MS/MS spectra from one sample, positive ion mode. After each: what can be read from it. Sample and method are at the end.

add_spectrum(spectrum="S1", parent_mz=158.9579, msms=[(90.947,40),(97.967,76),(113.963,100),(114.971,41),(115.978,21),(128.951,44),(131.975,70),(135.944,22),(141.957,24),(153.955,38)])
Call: Reads as inorganic or metal-containing ion. Elutes at 15.0 min.

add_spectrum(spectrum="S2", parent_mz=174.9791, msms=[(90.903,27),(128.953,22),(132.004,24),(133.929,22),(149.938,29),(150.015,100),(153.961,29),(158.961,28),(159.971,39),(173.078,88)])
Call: Not annotated. Elutes at 15.0 min.

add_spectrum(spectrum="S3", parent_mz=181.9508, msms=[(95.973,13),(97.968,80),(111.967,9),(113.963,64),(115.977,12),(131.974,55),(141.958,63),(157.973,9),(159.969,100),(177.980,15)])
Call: Reads as inorganic or metal-containing ion. Elutes at 15.0 min.

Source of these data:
Mass spectrometer: maXis
This injection: run type: pooled QC
Dataset: CalTech murine model autism study 1st set
Tags: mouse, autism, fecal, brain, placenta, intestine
